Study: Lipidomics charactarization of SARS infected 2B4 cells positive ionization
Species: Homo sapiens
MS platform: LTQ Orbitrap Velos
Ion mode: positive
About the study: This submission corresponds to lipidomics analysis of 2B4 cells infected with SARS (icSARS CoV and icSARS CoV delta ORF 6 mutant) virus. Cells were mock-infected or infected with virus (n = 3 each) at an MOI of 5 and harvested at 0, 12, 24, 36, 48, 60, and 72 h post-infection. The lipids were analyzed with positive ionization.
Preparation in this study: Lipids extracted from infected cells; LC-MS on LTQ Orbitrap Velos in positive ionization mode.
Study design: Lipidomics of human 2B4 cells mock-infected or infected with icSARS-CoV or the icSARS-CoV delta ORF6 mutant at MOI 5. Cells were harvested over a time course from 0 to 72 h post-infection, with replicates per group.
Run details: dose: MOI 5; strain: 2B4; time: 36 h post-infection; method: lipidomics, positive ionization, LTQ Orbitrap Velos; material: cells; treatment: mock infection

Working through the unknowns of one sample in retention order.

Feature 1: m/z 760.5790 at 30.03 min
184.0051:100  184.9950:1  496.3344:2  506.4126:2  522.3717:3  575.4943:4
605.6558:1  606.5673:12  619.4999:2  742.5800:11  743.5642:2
A weak lead: PC 34:1, C42H82NO8P, [M+H]+. A better scan would help confirm this.

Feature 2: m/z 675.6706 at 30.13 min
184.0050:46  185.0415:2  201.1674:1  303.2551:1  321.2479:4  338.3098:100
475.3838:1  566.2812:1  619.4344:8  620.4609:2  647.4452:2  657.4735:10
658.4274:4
Ion formula probably C44H87N2O2+. A better scan would help confirm this. Much of the strong signal is not assigned to this ion.

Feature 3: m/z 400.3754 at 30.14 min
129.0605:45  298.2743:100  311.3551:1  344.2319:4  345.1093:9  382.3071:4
Ion formula probably C24H50NO3+. A better scan would help confirm this.

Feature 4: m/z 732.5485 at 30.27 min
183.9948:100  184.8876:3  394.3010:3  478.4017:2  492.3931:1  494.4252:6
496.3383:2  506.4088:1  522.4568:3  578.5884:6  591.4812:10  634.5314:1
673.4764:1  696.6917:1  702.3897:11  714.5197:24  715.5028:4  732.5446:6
Ion formula probably C40H79NO8P+. A better scan would help confirm this.

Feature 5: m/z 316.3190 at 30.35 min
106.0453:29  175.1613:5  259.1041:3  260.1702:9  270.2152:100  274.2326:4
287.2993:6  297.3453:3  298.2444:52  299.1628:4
Ion formula probably C19H42NO2+. A better scan would help confirm this.

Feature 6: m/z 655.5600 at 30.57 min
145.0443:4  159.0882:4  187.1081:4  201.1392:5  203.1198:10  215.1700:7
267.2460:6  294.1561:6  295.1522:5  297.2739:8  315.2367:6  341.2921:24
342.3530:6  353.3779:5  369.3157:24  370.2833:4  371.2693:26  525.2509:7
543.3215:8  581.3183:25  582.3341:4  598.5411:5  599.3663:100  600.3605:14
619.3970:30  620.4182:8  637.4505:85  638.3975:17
Ion formula C43H75O4+; adduct and structure open. A better scan would help confirm this. Much of the strong signal is not assigned to this ion.

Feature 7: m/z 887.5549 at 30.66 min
264.9551:1  269.2187:1  282.9733:49  341.2690:3  343.1837:2  583.3565:1
603.4083:2  605.5548:25  627.5649:100 [C42H75O3+]  628.6077:1  645.6171:4  869.7025:7
A weak lead: PI 38:4, C47H83O13P, [M+H]+. A better scan would help confirm this.

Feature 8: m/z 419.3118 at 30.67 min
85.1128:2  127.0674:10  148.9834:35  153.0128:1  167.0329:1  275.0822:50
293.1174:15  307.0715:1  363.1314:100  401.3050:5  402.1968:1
Ion formula C26H43O4+; adduct and structure open. A better scan would help confirm this. Much of the strong signal is not assigned to this ion.

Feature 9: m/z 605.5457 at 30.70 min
135.0471:7  137.0694:5  149.0994:6  151.0555:5  153.1381:3  163.0563:3
165.0778:5  177.0865:3  179.1862:3  191.0686:2  193.0978:2  247.1692:20
249.1861:9  265.1930:100 [C20H25+]  266.1587:5  267.2013:41  268.2203:2  285.2715:3
303.2947:2  321.2392:21 [C20H33O3+]  323.2647:3  325.3443:2  341.3366:16  531.4808:19
549.4020:9  587.4152:4
C39H73O4+; most likely C39H74O5 as [M+H-H2O]+. No structure assigned. Class: Glycerolipids. A better scan would help confirm this.

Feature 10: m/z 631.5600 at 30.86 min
91.0536:6 [C7H7+]  93.0692:23 [C7H9+]  95.0849:98 [C7H11+]  97.1005:39 [C7H13+]  105.0690:5 [C8H9+]  107.0847:23 [C8H11+]
109.1003:63 [C8H13+]  111.1159:18 [C8H15+]  119.0848:7 [C9H11+]  121.1002:38 [C9H13+]  123.1159:37 [C9H15+]  133.1001:10 [C10H13+]
135.1157:31 [C10H15+]  137.1313:18 [C10H17+]  147.1154:7 [C11H15+]  149.1311:14 [C11H17+]  151.1467:8 [C11H19+]  161.1311:8 [C12H17+]
163.1468:11 [C12H19+]  175.1468:6 [C13H19+]  177.1622:7 [C13H21+]  265.2503:6 [C18H33O+]  267.2657:7 [C18H35O+]  273.2564:6 [C20H33+]
291.2661:6 [C20H35O+]  293.2816:8 [C20H37O+]  341.3019:27 [C21H41O3+]  631.5598:100 [precursor]
C41H75O4+; most likely C41H76O5 as [M+H-H2O]+. No structure assigned. Class: Glycerolipids.

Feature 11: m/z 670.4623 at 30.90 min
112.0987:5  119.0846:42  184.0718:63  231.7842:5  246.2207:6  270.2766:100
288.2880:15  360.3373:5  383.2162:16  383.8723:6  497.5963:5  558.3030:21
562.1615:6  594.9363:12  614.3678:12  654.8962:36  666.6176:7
Small ions: 119.0846 C9H11+. Formula candidates: C40H64NO7+, score 0.48.

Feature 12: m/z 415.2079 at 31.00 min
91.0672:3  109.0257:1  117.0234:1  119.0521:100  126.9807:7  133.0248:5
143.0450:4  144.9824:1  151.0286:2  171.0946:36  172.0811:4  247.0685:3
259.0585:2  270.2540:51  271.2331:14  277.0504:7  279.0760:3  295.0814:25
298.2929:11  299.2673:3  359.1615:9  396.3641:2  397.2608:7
Ion formula probably C24H31O6+. A better scan would help confirm this. Much of the strong signal is not assigned to this ion.

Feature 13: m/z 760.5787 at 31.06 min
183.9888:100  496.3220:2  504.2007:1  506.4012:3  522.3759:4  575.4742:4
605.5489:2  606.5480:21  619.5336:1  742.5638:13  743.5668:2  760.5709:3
Ion formula probably C42H83NO8P+. A better scan would help confirm this.

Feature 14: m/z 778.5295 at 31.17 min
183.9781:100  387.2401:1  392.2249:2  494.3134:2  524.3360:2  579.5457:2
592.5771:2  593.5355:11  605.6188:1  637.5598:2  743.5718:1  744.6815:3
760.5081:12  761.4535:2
Probably PC 36:6, C44H76NO8P, as [M+H]+. A better scan would help confirm this.

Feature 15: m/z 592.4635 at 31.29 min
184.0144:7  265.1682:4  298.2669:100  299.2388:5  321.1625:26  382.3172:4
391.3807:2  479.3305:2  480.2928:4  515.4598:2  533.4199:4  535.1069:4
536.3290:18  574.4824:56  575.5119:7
Ion formula C32H67NO6P+; adduct and structure open. A better scan would help confirm this.

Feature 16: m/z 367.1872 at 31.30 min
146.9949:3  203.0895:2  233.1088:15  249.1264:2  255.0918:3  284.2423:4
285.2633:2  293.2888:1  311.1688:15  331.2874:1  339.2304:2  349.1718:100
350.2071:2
Ion formula C23H27O4+; adduct and structure open. A better scan would help confirm this.

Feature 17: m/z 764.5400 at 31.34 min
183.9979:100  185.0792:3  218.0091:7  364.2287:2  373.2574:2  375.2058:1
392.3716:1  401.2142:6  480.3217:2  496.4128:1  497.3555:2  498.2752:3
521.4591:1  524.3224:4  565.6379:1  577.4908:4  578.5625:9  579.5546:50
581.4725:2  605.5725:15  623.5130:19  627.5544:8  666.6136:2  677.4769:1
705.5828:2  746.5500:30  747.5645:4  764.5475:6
Ion formula probably C40H79NO10P+. A better scan would help confirm this. Much of the strong signal is not assigned to this ion.

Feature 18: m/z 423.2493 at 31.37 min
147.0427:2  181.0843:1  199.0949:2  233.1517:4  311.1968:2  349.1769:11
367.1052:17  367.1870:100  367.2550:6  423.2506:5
Neutral losses: C4H8 to 367.1870. Formula candidates: C27H35O4+, score 0.79. Under C27H35O4+: peaks explained: 367.1870 C23H27O4+, 349.1769 C23H25O3+.

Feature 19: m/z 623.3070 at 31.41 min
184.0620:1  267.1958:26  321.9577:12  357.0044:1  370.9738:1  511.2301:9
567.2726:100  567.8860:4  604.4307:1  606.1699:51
Ion formula probably C38H43N2O6+.
